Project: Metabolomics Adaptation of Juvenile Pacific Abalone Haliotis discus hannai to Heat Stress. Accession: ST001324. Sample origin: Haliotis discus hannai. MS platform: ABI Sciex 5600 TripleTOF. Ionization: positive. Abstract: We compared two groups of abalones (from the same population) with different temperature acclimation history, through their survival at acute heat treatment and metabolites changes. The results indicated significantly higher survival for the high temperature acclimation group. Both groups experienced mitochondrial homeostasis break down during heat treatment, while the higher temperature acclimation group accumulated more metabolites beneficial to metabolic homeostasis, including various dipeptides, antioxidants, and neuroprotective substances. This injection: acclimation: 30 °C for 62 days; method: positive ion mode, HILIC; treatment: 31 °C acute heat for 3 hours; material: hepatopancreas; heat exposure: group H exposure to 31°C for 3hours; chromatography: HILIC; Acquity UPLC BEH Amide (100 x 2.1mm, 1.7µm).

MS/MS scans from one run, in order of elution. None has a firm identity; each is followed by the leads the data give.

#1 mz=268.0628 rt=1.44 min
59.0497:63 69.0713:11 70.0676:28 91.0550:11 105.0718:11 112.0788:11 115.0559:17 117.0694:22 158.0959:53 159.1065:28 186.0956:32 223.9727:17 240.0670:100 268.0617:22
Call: Small ions: 115.0559 C9H7+, 91.0550 C7H7+, 69.0713 C5H9+, 59.0497 C3H7O+.

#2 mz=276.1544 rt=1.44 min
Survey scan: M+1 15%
42.0361:2 55.0583:2 60.0463:29[C2H6NO+] 72.0840:100 84.0468:2 86.0998:2 87.0556:20[C3H7N2O+ (loss of C8H15NO4)] 114.0947:27 146.0747:2 159.1135:92[C7H15N2O2+ (loss of C4H7NO3)]
Call: Likely formula C11H21N3O5 ([M+H]+, ion C11H22N3O5+). (p = 0.98).
Candidates for C11H21N3O5 [M+H]+, with the chance of each: Ser-Val-Ala, CC(NC(=O)C(NC(=O)C(N)CO)C(C)C)C(=O)O: 0.41 | not listed: 0.59

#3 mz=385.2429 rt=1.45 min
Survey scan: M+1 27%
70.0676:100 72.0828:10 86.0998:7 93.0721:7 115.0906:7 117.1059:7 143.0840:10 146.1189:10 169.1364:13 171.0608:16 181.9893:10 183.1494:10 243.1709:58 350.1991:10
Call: Tentative composition C18H33N4O5+. This spectrum alone may not be enough to confirm it. Some main peaks are unassigned, so the spectrum may be mixed.

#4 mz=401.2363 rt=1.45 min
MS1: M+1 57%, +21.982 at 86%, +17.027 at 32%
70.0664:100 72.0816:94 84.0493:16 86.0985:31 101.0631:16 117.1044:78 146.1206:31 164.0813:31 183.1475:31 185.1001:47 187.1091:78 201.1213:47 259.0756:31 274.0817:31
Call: Small ions: 117.1044 C5H13N2O+, 86.0985 C5H12N+, 72.0816 C4H10N+, 70.0664 C4H8N+. Commonly read as 86.0985 (leucine or isoleucine immonium), 70.0664 (proline immonium), though other structures fit.

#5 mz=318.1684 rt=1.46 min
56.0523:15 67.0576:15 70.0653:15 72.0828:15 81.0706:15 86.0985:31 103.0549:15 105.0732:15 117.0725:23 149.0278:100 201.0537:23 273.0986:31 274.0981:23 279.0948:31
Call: Tentative composition C18H24NO4+.

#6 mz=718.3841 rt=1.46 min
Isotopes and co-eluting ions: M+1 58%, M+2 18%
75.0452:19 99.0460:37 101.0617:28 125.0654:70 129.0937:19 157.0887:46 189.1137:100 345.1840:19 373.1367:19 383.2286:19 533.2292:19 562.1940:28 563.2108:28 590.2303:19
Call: Small ions: 101.0617 C5H9O2+, 99.0460 C5H7O2+, 75.0452 C3H7O2+.

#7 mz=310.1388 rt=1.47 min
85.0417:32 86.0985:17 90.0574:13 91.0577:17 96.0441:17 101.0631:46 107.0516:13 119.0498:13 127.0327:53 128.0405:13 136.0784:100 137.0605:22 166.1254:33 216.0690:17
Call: Small ions: 86.0985 C5H12N+, 85.0417 C3H5N2O+. Commonly read as 86.0985 (leucine or isoleucine immonium), though other structures fit.

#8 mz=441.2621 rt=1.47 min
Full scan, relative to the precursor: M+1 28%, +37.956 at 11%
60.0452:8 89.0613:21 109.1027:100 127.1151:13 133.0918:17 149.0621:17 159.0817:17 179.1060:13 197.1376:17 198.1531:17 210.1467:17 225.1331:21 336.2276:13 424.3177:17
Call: Small ions: 109.1027 C8H13+, 89.0613 C4H9O2+, 60.0452 C2H6NO+. Commonly read as 89.0613 (polyethylene glycol unit), though other structures fit.

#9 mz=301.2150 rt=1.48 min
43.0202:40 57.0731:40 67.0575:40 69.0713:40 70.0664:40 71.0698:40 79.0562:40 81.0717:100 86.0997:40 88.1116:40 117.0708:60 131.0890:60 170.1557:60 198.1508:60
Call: Small ions: 88.1116 C5H14N+, 81.0717 C6H9+, 79.0562 C6H7+, 70.0664 C4H8N+, 69.0713 C5H9+. Commonly read as 70.0664 (proline immonium), though other structures fit.

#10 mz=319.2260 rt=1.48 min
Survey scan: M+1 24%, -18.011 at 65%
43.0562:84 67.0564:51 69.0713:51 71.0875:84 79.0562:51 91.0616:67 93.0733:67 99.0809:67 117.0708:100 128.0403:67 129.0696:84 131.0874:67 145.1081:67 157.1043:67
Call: Tentative composition C20H31O3+. Some main peaks are unassigned, so the spectrum may be mixed.

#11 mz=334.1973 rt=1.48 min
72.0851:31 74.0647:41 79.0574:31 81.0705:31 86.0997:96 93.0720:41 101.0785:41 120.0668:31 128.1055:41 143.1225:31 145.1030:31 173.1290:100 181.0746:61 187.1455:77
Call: Small ions: 145.1030 C11H13+, 93.0720 C7H9+.

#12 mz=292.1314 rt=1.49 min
56.0511:72[C3H6N+] 61.0127:22[C2H5S+] 84.0454:44[C4H6NO+] 89.0639:9 102.0571:9[C4H8NO2+ (loss of C7H14N2O2S)] 104.0528:56[C4H10NS+ (loss of C7H12N2O4)] 107.0820:9[C3H11N2O2+ (loss of C8H11NO2S)] 113.0628:9 116.0679:9 117.0647:9 123.0835:9 143.0822:9[C6H11N2O2+ (loss of C5H11NO2S)] 144.0672:100[C6H10NO3+ (loss of C5H12N2OS)] 161.0924:43[C6H13N2O3+ (loss of C5H9NOS)]
Call: Tentative composition C11H22N3O4S+. Class: Carboxylic acids and derivatives. (p = 0.57)

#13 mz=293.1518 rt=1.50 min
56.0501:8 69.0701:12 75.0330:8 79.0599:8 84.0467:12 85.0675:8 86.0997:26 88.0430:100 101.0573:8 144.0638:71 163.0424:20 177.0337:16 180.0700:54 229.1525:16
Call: Tentative composition C12H25N2O4S+. Some main peaks are unassigned, so the spectrum may be mixed.

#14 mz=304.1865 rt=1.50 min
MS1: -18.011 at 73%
44.0513:14[C2H6N+] 56.0511:6[C3H6N+] 60.0462:8[C2H6NO+] 69.0713:6[C5H9+] 72.0839:40 74.0623:8 84.0441:6[C4H6NO+] 86.0971:100[C5H12N+] 91.0576:6 116.0725:8[C5H10NO2+ (loss of C8H16N2O3)] 120.0653:14[C4H10NO3+ (loss of C9H16N2O2)] 134.0840:11 143.1192:33[C7H15N2O+ (loss of C6H11NO4)] 157.1360:17[C8H17N2O+ (loss of C5H9NO4)]
Call: Tentative composition C13H26N3O5+. This spectrum alone may not be enough to confirm it. (p = 0.70)

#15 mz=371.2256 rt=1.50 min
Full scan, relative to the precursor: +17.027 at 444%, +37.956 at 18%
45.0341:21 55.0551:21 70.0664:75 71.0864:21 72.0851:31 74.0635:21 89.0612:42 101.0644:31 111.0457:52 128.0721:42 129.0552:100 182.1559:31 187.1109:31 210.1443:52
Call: Small ions: 89.0612 C4H9O2+, 71.0864 C5H11+, 70.0664 C4H8N+, 55.0551 C4H7+, 45.0341 C2H5O+. Commonly read as 89.0612 (polyethylene glycol unit), 70.0664 (proline immonium), though other structures fit.

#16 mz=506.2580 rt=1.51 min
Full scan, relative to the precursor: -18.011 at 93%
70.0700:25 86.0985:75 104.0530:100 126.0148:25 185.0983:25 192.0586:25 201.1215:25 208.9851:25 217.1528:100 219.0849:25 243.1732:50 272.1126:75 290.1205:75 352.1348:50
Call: Small ions: 86.0985 C5H12N+. Commonly read as 86.0985 (leucine or isoleucine immonium), though other structures fit.

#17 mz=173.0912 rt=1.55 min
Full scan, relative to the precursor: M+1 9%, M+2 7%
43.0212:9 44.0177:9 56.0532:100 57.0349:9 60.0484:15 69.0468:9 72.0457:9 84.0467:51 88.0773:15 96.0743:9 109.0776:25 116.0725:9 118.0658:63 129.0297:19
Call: Tentative composition C7H13N2O3+. Some main peaks are unassigned, so the spectrum may be mixed.

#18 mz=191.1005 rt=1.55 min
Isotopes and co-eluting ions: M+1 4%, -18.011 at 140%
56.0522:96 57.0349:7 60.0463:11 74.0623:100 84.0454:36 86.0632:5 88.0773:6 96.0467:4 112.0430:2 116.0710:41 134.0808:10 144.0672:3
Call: Composition C7H15N2O4+; not identified further. Some main peaks are unassigned, so the spectrum may be mixed.

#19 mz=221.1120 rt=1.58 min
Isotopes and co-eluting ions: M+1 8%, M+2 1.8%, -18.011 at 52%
42.0370:4 56.0523:36 57.0350:5[C3H5O+ (loss of C5H12N2O4)] 60.0463:89[C2H6NO+ (loss of C6H11NO4)] 70.0324:2 74.0624:100 84.0455:16[C4H6NO+ (loss of C4H11NO4)] 88.0801:2 98.0625:3 102.0559:10[C4H8NO2+ (loss of C4H9NO3)] 116.0727:45[C5H10NO2+ (loss of C3H7NO3)] 120.0670:13[C4H10NO3+ (loss of C4H7NO2)] 134.0810:17[C5H12NO3+ (loss of C3H5NO2)] 144.0674:7[C6H10NO3+ (loss of C2H7NO2)]
Call: Likely formula C8H16N2O5 ([M+H]+, ion C8H17N2O5+). Class: Carboxylic acids and derivatives. (p = 0.99)

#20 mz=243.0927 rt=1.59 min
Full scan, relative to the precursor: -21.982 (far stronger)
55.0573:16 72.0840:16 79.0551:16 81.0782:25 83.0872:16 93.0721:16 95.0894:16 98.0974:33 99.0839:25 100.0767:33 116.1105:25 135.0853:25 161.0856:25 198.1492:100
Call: Composition C8H16N2NaO5+; not identified further. Another ion of the same compound would help confirm this. Some main peaks are unassigned, so the spectrum may be mixed.

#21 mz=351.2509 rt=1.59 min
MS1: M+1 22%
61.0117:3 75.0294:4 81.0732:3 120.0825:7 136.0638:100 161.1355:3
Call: Tentative composition C21H35O4+. This spectrum alone may not be enough to confirm it. Some main peaks are unassigned, so the spectrum may be mixed.

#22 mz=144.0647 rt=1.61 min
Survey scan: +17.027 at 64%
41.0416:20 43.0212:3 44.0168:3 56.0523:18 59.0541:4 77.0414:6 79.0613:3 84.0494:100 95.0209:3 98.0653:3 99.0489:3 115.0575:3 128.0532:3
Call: Tentative composition C6H10NO3+. This spectrum alone may not be enough to confirm it. Some main peaks are unassigned, so the spectrum may be mixed.

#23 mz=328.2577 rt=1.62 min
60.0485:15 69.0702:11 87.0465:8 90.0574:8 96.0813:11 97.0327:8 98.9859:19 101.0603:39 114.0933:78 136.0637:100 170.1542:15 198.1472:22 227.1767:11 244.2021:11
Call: Candidate ion formulas, none certain: C17H34N3O3+ (56% of fragment height). Small ions: 69.0702 C5H9+.

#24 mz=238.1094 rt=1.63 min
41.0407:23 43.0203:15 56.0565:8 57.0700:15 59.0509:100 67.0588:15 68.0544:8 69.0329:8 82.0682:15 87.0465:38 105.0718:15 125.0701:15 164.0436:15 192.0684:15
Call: Small ions: 59.0509 C3H7O+, 57.0700 C4H9+.

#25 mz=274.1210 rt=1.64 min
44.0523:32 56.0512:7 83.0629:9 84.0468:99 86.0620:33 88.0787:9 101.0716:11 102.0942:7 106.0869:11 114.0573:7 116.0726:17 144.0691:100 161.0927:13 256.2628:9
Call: Small ions: 116.0726 C5H10NO2+, 114.0573 C5H8NO2+, 106.0869 C4H12NO2+, 101.0716 C4H9N2O+, 86.0620 C4H8NO+, 56.0512 C3H6N+.

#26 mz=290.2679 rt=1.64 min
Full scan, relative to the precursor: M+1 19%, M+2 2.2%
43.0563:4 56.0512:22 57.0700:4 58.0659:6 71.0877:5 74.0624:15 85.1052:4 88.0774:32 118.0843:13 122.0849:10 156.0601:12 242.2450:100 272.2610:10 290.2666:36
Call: Composition C16H36NO3+; not identified further. Another ion of the same compound would help confirm this. Some main peaks are unassigned, so the spectrum may be mixed.

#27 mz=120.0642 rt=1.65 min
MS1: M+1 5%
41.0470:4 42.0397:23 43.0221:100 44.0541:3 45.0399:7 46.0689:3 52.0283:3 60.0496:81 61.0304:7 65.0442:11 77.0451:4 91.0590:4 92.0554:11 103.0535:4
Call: Composition C4H10NO3+; not identified further. Some main peaks are unassigned, so the spectrum may be mixed.

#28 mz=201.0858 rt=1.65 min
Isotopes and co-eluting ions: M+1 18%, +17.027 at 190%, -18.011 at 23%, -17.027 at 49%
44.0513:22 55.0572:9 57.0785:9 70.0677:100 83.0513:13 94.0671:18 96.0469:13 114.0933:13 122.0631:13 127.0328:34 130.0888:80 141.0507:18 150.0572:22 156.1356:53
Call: Small ions: 130.0888 C6H12NO2+, 44.0513 C2H6N+.

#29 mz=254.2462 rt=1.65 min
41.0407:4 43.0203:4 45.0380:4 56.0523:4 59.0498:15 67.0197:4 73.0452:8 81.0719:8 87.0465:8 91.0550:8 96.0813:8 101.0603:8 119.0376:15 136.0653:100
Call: Composition C16H32NO+; not identified further. Another ion of the same compound would help confirm this. Some main peaks are unassigned, so the spectrum may be mixed.
